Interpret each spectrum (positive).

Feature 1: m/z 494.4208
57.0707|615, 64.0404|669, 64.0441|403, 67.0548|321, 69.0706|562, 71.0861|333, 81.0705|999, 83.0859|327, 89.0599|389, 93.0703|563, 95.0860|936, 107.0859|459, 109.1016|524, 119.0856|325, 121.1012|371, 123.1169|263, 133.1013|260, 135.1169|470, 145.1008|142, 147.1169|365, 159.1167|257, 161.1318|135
Small ions: 159.1167 C12H15+, 147.1169 C11H15+, 135.1169 C10H15+, 133.1013 C10H13+, 123.1169 C9H15+, 119.0856 C9H11+, 109.1016 C8H13+, 107.0859 C8H11+, 95.0860 C7H11+, 93.0703 C7H9+, 89.0599 C4H9O2+, 83.0859 C6H11+, 81.0705 C6H9+, 71.0861 C5H11+, 67.0548 C5H7+. Possible markers: 89.0599 (polyethylene glycol unit). Retention 7.5 min.

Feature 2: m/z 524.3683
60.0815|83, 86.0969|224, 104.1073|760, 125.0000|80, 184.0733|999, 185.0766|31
Small ions: 104.1073 C5H14NO+, 86.0969 C5H12N+. Possible markers: 104.1073 (choline). Retention 6.8 min.

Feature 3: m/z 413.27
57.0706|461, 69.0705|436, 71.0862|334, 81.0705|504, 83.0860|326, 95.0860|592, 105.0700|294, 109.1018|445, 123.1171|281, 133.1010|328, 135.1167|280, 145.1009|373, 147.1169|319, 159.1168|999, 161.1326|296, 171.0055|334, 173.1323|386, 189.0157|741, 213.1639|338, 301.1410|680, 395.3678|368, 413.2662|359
Small ions: 173.1323 C13H17+, 161.1326 C12H17+, 159.1168 C12H15+, 147.1169 C11H15+, 145.1009 C11H13+, 135.1167 C10H15+, 133.1010 C10H13+, 123.1171 C9H15+, 109.1018 C8H13+, 105.0700 C8H9+, 95.0860 C7H11+, 83.0860 C6H11+, 81.0705 C6H9+, 71.0862 C5H11+, 69.0705 C5H9+. Retention 8.3 min.

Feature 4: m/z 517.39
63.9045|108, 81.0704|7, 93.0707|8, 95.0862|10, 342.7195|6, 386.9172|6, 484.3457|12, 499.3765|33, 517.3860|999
Small ions: 95.0862 C7H11+, 81.0704 C6H9+. Retention 6.3 min.

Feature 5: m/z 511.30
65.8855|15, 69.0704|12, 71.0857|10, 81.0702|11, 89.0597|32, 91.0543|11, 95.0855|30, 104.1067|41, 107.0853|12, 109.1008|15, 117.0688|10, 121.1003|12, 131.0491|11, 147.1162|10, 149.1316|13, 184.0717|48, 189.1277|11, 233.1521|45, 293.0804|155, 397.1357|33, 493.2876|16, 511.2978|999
Small ions: 109.1008 C8H13+, 107.0853 C8H11+, 104.1067 C5H14NO+, 95.0855 C7H11+, 91.0543 C7H7+, 89.0597 C4H9O2+, 81.0702 C6H9+, 71.0857 C5H11+, 69.0704 C5H9+. Possible markers: 104.1067 (choline), 89.0597 (polyethylene glycol unit). Retention 6.5 min.

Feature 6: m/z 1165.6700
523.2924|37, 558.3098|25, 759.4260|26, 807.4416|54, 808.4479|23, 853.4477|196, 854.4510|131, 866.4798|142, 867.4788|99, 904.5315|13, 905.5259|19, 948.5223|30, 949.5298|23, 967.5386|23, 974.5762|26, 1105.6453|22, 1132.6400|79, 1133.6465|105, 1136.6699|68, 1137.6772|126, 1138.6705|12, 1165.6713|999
Not annotated. Retention 6.5 min.

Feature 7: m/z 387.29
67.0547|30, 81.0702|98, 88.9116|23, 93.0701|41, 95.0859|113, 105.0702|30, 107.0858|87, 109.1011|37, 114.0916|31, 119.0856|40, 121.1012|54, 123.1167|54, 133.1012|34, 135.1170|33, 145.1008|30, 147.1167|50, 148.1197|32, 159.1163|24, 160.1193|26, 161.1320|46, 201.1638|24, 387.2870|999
Small ions: 147.1167 C11H15+, 135.1170 C10H15+, 133.1012 C10H13+, 123.1167 C9H15+, 119.0856 C9H11+, 114.0916 C6H12NO+, 109.1011 C8H13+, 107.0858 C8H11+, 105.0702 C8H9+, 95.0859 C7H11+, 93.0701 C7H9+, 81.0702 C6H9+, 67.0547 C5H7+. Retention 6.1 min.

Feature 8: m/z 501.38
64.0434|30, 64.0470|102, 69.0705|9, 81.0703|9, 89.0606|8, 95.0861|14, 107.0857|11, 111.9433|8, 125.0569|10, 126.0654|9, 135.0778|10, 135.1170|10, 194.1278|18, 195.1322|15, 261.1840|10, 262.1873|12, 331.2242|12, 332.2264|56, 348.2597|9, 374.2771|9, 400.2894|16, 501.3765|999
Small ions: 135.1170 C10H15+, 107.0857 C8H11+, 95.0861 C7H11+, 81.0703 C6H9+, 69.0705 C5H9+. Retention 7.5 min.

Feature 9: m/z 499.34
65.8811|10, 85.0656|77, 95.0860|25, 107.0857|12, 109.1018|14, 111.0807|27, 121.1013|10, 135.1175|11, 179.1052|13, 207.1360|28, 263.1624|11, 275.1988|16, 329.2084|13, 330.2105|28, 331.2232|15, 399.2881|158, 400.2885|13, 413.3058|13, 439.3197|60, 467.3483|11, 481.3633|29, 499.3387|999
Small ions: 135.1175 C10H15+, 111.0807 C7H11O+, 109.1018 C8H13+, 107.0857 C8H11+, 95.0860 C7H11+. Retention 7.8 min.

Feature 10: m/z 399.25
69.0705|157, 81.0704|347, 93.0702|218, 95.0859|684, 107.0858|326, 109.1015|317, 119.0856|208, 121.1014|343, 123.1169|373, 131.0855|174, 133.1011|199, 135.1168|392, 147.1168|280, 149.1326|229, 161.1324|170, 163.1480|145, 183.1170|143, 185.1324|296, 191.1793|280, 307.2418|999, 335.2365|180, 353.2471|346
Small ions: 163.1480 C12H19+, 161.1324 C12H17+, 149.1326 C11H17+, 147.1168 C11H15+, 135.1168 C10H15+, 133.1011 C10H13+, 131.0855 C10H11+, 123.1169 C9H15+, 119.0856 C9H11+, 109.1015 C8H13+, 107.0858 C8H11+, 95.0859 C7H11+, 93.0702 C7H9+, 81.0704 C6H9+, 69.0705 C5H9+. Retention 6.4 min.

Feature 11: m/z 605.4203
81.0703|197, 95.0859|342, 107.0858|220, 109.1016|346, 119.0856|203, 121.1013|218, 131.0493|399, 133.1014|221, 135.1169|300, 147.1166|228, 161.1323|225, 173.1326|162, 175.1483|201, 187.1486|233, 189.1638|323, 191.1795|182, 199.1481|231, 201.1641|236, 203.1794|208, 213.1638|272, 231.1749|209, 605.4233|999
Small ions: 173.1326 C13H17+, 161.1323 C12H17+, 147.1166 C11H15+, 135.1169 C10H15+, 133.1014 C10H13+, 119.0856 C9H11+, 109.1016 C8H13+, 107.0858 C8H11+, 95.0859 C7H11+, 81.0703 C6H9+. Retention 7.1 min.

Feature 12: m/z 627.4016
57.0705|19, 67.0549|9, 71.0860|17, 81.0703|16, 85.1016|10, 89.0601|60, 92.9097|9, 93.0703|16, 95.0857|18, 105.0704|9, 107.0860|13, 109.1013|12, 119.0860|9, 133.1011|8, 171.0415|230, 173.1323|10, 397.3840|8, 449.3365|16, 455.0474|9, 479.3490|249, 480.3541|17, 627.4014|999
Small ions: 107.0860 C8H11+, 95.0857 C7H11+, 93.0703 C7H9+, 89.0601 C4H9O2+, 81.0703 C6H9+, 71.0860 C5H11+, 57.0705 C4H9+. Possible markers: 89.0601 (polyethylene glycol unit). Retention 7.2 min.

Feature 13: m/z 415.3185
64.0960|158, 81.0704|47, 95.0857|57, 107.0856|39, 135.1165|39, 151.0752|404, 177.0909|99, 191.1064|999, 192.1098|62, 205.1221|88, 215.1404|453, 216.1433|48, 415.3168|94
Small ions: 95.0857 C7H11+. Retention 8.4 min.

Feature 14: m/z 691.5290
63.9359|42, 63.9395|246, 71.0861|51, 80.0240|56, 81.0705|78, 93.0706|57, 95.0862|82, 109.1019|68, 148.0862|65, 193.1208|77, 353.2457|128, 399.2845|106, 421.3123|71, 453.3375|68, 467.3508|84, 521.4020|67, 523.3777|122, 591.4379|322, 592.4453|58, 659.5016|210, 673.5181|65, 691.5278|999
Small ions: 109.1019 C8H13+, 81.0705 C6H9+, 80.0240 C3H2N3+, 71.0861 C5H11+. Retention 8.3 min.

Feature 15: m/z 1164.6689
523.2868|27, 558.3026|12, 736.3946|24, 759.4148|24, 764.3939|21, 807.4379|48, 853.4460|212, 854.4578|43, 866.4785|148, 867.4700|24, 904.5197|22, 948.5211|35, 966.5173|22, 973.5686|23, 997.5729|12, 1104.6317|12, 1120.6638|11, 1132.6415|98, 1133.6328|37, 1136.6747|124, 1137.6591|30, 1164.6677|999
Not annotated. Retention 6.5 min.

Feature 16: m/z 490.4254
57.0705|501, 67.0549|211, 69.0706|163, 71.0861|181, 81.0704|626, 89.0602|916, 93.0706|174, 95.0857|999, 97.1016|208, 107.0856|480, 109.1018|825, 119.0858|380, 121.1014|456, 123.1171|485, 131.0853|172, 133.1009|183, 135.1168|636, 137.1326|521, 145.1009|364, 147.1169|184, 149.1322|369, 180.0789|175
Small ions: 149.1322 C11H17+, 147.1169 C11H15+, 145.1009 C11H13+, 137.1326 C10H17+, 135.1168 C10H15+, 133.1009 C10H13+, 131.0853 C10H11+, 123.1171 C9H15+, 119.0858 C9H11+, 109.1018 C8H13+, 107.0856 C8H11+, 97.1016 C7H13+, 95.0857 C7H11+, 93.0706 C7H9+, 89.0602 C4H9O2+, 81.0704 C6H9+, 71.0861 C5H11+, 67.0549 C5H7+, 57.0705 C4H9+. Possible markers: 89.0602 (polyethylene glycol unit). Retention 8.3 min.

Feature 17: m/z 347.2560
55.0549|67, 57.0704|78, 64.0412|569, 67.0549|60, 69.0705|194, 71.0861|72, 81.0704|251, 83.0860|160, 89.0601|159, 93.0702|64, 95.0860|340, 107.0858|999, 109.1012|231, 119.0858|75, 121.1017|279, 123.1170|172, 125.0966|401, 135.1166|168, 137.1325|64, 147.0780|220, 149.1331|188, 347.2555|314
Small ions: 149.1331 C11H17+, 137.1325 C10H17+, 135.1166 C10H15+, 125.0966 C8H13O+, 123.1170 C9H15+, 119.0858 C9H11+, 109.1012 C8H13+, 107.0858 C8H11+, 95.0860 C7H11+, 93.0702 C7H9+, 89.0601 C4H9O2+, 83.0860 C6H11+, 81.0704 C6H9+, 71.0861 C5H11+, 69.0705 C5H9+, 57.0704 C4H9+. Possible markers: 89.0601 (polyethylene glycol unit). Retention 7.7 min.

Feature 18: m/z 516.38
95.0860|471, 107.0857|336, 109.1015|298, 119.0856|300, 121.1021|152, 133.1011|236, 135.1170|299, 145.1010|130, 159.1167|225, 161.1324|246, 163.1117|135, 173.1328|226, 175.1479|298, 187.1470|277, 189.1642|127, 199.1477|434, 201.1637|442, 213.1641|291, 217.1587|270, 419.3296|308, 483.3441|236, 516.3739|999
Small ions: 173.1328 C13H17+, 163.1117 C11H15O+, 161.1324 C12H17+, 159.1167 C12H15+, 145.1010 C11H13+, 135.1170 C10H15+, 133.1011 C10H13+, 119.0856 C9H11+, 109.1015 C8H13+, 107.0857 C8H11+, 95.0860 C7H11+. Retention 6.6 min.

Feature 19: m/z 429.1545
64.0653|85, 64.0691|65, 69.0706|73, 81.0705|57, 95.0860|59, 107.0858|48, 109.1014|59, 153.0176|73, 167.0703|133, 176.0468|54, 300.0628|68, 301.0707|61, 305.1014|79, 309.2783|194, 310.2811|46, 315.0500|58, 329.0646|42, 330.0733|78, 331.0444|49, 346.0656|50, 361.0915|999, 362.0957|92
Small ions: 109.1014 C8H13+, 95.0860 C7H11+, 81.0705 C6H9+. Retention 6.2 min.

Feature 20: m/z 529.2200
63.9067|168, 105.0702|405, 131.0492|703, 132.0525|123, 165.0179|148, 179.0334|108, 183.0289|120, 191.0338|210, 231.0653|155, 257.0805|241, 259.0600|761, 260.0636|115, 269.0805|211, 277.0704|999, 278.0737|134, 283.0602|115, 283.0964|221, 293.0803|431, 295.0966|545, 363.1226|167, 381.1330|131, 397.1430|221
Small ions: 105.0702 C8H9+. Retention 6.5 min.

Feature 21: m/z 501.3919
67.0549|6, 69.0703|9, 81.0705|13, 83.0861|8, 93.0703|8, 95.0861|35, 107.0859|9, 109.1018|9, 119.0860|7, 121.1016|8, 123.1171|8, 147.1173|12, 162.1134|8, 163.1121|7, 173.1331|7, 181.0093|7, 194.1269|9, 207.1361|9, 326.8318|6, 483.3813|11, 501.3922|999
Small ions: 173.1331 C13H17+, 163.1121 C11H15O+, 147.1173 C11H15+, 123.1171 C9H15+, 119.0860 C9H11+, 109.1018 C8H13+, 107.0859 C8H11+, 95.0861 C7H11+, 93.0703 C7H9+, 83.0861 C6H11+, 81.0705 C6H9+, 69.0703 C5H9+. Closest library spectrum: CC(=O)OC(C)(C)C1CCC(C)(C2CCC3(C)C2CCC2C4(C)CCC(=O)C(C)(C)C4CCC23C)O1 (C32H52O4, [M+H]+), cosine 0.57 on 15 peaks; too weak to name it. Retention 6.8 min.

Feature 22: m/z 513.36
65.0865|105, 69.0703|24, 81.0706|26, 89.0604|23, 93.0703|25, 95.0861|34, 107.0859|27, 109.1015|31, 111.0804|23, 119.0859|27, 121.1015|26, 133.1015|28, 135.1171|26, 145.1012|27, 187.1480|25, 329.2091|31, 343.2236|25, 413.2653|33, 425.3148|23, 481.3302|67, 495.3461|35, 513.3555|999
Small ions: 145.1012 C11H13+, 135.1171 C10H15+, 133.1015 C10H13+, 119.0859 C9H11+, 111.0804 C7H11O+, 109.1015 C8H13+, 107.0859 C8H11+, 95.0861 C7H11+, 93.0703 C7H9+, 81.0706 C6H9+, 69.0703 C5H9+. Retention 6.2 min.

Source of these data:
Species: Euphorbiaceae
Acquired on: Q-Exactive Plus
Preparation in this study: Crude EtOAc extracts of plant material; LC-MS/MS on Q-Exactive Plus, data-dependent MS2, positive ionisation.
Method: Q-Exactive Plus, ddMS2, positive mode
Setting: New Caledonia
Extract: ethyl acetate
Material: plant crude extract
Study: New Caledonian Euphorbiaceae part2
Accession: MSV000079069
